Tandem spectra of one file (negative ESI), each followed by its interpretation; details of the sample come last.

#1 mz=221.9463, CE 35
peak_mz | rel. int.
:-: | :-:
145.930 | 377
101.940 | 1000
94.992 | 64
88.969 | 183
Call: Likely metal adduct ion. tR 4.3 min.

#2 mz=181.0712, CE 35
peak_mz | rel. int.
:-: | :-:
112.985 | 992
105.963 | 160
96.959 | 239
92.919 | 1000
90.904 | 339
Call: Ion formula probably C6H13O6-. A better scan would help confirm this. Much of the strong signal is not assigned to this ion. tR 4.3 min.

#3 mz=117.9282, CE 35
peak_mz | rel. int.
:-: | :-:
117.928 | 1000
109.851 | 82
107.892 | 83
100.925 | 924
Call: Likely inorganic or metal-containing ion. A better scan would help confirm this. tR 4.3 min.

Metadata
Sample origin: Homo sapiens
MS platform: Thermo Fusion Tribrid Orbitrap
Study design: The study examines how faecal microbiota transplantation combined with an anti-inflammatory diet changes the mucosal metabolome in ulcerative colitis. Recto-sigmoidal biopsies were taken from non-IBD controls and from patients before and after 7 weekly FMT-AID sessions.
This injection: treatment: after FMT-AID; material: colon biopsy; clinical group: ulcerative colitis; chromatography: Reversed phase; ACQUITY UPLC CSH C18 (100 x 1 mm, 1.7 um); factor: Post-FMT
Data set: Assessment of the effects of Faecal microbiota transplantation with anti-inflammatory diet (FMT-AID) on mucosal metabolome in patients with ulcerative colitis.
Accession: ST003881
